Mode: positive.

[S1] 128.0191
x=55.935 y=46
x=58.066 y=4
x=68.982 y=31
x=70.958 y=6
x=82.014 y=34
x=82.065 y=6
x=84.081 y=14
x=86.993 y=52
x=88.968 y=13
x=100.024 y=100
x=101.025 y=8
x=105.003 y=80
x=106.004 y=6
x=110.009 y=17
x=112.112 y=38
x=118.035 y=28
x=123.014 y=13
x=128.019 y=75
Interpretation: Probably not a sample metabolite as such: magnesium adduct ion, MgC3H6NO3+. RT = 13 s

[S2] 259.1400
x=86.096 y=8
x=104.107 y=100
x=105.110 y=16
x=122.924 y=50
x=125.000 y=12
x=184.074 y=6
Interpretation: Ion formula probably C10H19N4O4+. This ion alone may not settle the call. RT = 14 s.
Peaks: 86.096 C5H12N+; 104.107 C5H14NO+

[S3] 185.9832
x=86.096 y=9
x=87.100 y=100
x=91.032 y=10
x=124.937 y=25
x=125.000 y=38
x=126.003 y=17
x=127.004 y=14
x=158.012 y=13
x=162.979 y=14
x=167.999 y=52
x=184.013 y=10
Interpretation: Reads as inorganic or metal-containing ion. A better scan would help confirm this. RT = 14 s

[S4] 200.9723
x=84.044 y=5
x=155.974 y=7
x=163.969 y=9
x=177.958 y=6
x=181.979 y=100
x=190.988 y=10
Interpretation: Reads as inorganic or metal-containing ion. RT = 14 s

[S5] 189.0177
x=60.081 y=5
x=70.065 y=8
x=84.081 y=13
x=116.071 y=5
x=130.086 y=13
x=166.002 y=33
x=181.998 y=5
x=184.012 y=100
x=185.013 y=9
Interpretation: Unassigned. RT = 16 s

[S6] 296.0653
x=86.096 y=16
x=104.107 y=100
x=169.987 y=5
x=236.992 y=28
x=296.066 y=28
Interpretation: [M+K]+ of C8H20NO6P, probably Glycero-3-phosphocholine, C[N+](C)(C)CCOP(=O)([O-])OCC(O)CO. RT = 17 s.
Chance of each structure for C8H20NO6P [M+K]+: Glycero-3-phosphocholine, C[N+](C)(C)CCOP(=O)([O-])OCC(O)CO (0.82); none of these (0.18)
Peaks: 86.096 C5H12N+; 104.107 C5H14NO+ choline; 236.992 C5H11KO6P+ (*CCOP(=O)([O-])OCC(O)CO); 296.066 C8H20KNO6P+ (precursor)

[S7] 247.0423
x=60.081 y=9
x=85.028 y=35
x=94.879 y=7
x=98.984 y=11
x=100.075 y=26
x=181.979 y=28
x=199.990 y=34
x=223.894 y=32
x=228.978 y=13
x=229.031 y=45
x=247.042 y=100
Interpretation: Ion formula probably C7H12NaO8+. A better scan would help confirm this. RT = 18 s

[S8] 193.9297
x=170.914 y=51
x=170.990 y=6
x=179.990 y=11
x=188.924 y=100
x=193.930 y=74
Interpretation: Reads as inorganic or metal-containing ion. RT = 18 s

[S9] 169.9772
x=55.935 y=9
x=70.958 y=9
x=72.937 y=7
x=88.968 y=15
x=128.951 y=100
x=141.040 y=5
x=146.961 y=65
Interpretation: Reads as inorganic or metal-containing ion. RT = 18 s

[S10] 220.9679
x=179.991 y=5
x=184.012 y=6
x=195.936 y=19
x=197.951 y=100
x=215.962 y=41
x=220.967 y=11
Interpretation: Reads as inorganic or metal-containing ion. RT = 18 s

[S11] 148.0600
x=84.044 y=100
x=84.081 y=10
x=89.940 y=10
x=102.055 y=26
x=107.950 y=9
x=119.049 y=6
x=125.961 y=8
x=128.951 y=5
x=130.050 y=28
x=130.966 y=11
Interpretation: [M+H]+ of C5H9NO4, probably glutamic acid, NC(CCC(=O)O)C(=O)O. A better scan would help confirm this. RT = 19 s.
Chance of each structure for C5H9NO4 [M+H]+: glutamic acid, NC(CCC(=O)O)C(=O)O (0.85); none of these (0.15)
Peaks: 84.044 C4H6NO+ (CH2O2 + H2O lost); 102.055 C4H8NO2+ (CH2O2 lost); 130.050 C5H8NO3+ (H2O lost)

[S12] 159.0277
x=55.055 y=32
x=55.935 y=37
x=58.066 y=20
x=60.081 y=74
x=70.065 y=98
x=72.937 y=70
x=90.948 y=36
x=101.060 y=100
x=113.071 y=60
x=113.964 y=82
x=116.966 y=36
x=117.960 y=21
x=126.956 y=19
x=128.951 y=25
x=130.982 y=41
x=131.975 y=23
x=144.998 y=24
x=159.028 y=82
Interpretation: Reads as inorganic or metal-containing ion. A better scan would help confirm this. RT = 19 s

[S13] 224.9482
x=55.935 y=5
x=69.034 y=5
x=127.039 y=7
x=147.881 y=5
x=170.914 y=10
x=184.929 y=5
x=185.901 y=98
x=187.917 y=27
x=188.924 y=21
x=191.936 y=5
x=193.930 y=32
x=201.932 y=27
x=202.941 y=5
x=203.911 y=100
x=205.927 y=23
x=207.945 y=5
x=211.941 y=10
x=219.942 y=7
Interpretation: Reads as inorganic or metal-containing ion. RT = 21 s

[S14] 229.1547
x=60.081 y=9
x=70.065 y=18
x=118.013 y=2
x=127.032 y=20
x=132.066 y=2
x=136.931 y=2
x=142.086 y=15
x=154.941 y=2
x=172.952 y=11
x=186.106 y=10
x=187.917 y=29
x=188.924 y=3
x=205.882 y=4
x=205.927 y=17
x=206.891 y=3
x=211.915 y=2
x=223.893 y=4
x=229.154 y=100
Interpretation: Composition C11H21N2O3+; not identified further. A better scan would help confirm this. RT = 21 s

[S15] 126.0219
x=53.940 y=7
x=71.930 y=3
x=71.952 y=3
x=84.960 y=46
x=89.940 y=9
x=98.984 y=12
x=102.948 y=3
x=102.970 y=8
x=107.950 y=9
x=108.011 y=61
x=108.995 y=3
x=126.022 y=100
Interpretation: C2H7NO3S, seen as [M+H]+; assigned to Taurine, NCCS(=O)(=O)O. RT = 22 s

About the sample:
Source: Mus musculus
Acquired on: Q Exactive
Run details: extract: methanol-water (1:1); sex: female; method: C18 reverse phase, positive ESI, Q Exactive
Dataset: ABX 3D Mouse Plates 17-21
MassIVE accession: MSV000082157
